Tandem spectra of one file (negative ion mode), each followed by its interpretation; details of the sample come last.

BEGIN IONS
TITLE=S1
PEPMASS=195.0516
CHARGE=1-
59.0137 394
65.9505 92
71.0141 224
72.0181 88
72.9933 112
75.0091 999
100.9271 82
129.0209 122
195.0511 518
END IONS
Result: Tentatively Gluconic acid, O=C(O)C(O)C(O)C(O)C(O)CO or a related isomer (C6H12O7, [M-H]-). (p = 0.69). Eluted at 890 s. Collision energy 53.
Chance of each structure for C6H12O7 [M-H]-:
Gluconic acid, O=C(O)C(O)C(O)C(O)C(O)CO, p=47%
6-(hydroxymethyl)oxane-2,2,3,4,5-pentol, OCC1OC(O)(O)C(O)C(O)C1O, p=6%
2-[(1R)-1,2-dihydroxyethoxy]-3,4-dihydroxybutanoic acid, O=C(O)C(OC(O)CO)C(O)CO, p=5%
2-hydroperoxy-6-(hydroxymethyl)oxane-3,4,5-triol, OCC1OC(OO)C(O)C(O)C1O, p=4%
none of these, p=38%

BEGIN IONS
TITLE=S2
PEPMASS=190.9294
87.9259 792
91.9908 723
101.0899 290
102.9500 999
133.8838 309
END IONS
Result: Likely inorganic or metal-containing ion. (p = 0.65). Eluted at 897 s. Collision energy 53.

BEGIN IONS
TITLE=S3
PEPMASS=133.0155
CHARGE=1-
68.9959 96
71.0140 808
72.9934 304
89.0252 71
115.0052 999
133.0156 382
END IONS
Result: Best ion formula, uncertain: C5HN4O-. This scan alone may not settle the call. Eluted at 881 s. Collision energy 53.

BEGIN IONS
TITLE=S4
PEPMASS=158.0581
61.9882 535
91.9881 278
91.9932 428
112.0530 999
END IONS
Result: Mass differences fit CH2O2 to 112.0530. Best ion formula, uncertain: C3H13NO4P-. Eluted at 888 s. Collision energy 53.

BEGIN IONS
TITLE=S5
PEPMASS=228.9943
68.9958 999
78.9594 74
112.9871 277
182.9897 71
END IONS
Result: Best ion formula, uncertain: C4H3F6O4-. (p = 0.84). Eluted at 878 s. Collision energy 53.

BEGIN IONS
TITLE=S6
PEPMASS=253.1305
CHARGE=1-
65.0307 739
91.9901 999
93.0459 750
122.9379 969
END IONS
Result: [M-H]- of C11H18N4O3; probably histidyl-dl-valine, CC(C)C(NC(=O)C(N)Cc1cnc[nH]1)C(=O)O or a near isomer. This scan alone may not settle the call. (p = 0.74). Eluted at 891 s. Collision energy 53.
Chance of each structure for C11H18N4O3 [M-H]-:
histidyl-dl-valine, CC(C)C(NC(=O)C(N)Cc1cnc[nH]1)C(=O)O, p=28%
valylhistidine, CC(C)C(N)C(=O)NC(Cc1cnc[nH]1)C(=O)O, p=3%
none of these, p=69%

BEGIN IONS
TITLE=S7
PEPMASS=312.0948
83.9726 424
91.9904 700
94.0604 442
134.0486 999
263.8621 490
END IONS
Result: Tentatively Adenosine, Nc1ncnc2c1ncn2C1OC(CO)C(O)C1O or a related isomer (C10H13N5O4, [M+HCOO]-). (p = 0.52). Eluted at 888 s. Collision energy 53.
Chance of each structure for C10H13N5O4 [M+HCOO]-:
Adenosine, Nc1ncnc2c1ncn2C1OC(CO)C(O)C1O, p=41%
none of these, p=59%

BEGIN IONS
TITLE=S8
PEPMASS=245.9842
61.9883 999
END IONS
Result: Formula candidates: C4H9NO7PS- 0.27. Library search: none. Eluted at 871 s. Collision energy 53.

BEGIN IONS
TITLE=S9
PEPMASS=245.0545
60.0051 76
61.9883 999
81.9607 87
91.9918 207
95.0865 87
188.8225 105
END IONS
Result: Formula candidates: C5H14N2O7P- 0.12. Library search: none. Eluted at 878 s. Collision energy 53.

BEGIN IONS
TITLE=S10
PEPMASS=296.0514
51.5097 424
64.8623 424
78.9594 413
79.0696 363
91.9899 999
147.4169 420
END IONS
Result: Best ion formula, uncertain: C7H16NNaO8P-. This ion alone may not settle the call. Eluted at 879 s. Collision energy 53.

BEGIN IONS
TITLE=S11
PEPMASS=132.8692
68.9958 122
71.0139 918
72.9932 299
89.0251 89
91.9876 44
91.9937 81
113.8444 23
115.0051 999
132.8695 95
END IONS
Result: Formula: undetermined. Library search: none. The spectrum may be mixed. Eluted at 881 s. Collision energy 53.

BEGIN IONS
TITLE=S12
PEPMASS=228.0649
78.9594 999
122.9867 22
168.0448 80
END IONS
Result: [M+HCOO]- of C5H14NO4P, probably Phosphocholine, C[N+](C)(C)CCOP(=O)([O-])O. (p = 0.86). Eluted at 894 s. Collision energy 53.
Chance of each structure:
Phosphocholine, C[N+](C)(C)CCOP(=O)([O-])O as [M+HCOO]-, p=86%
Demanyl phosphate, CN(C)CCOP(=O)(O)O as [M+CH3COO]-, p=3%
none of these, p=11%

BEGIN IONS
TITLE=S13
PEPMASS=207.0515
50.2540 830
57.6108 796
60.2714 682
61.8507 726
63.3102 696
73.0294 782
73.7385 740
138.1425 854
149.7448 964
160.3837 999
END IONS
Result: Composition C7H11O7-; not identified further. This scan alone may not settle the call. Much of the strong signal is not assigned to this ion. Eluted at 869 s. Collision energy 53.

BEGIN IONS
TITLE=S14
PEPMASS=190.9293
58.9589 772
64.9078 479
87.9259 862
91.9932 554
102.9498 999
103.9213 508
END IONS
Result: Likely inorganic or metal-containing ion. (p = 0.80). Eluted at 872 s. Collision energy 53.

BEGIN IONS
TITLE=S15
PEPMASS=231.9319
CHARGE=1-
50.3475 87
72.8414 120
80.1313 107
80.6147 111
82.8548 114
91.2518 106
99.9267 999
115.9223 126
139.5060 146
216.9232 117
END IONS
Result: Likely inorganic or metal-containing ion. This scan alone may not settle the call. (p = 0.78). Eluted at 894 s. Collision energy 53.

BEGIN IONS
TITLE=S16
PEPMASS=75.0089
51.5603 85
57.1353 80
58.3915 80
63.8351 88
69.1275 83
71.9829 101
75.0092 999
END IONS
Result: Best ion formula, uncertain: C2H3O3-. Possibly formed in the source. Eluted at 891 s. Collision energy 53.

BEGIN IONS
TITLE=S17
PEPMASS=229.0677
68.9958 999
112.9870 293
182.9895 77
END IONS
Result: Best ion formula, uncertain: C6H15NO6P-. What was isolated is the M+1 isotope of that ion. The spectrum may be mixed. Eluted at 897 s. Collision energy 53.

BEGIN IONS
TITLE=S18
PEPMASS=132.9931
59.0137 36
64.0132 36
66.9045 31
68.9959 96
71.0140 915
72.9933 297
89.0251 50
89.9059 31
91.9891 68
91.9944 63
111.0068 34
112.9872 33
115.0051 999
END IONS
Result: Low-mass fragments fit 71.0140 C3H3O2-. Formula: undetermined. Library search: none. The spectrum may be mixed. Eluted at 878 s. Collision energy 53.

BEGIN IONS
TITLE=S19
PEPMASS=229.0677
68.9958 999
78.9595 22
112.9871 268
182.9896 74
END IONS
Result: Best ion formula, uncertain: C6H15NO6P-. What was isolated is the M+1 isotope of that ion. The spectrum may be mixed. Eluted at 872 s. Collision energy 53.

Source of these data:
Organism or sample type: Mus musculus
MS platform: Thermo Q Exactive Orbitrap
Study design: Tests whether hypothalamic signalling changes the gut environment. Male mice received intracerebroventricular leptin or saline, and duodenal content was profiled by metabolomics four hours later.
Run details: dose: 3 µg per mouse; material: duodenum intestinal content; time: 4 h after injection; treatment: intracerebroventricular leptin; sample source: Intestinal content
Title: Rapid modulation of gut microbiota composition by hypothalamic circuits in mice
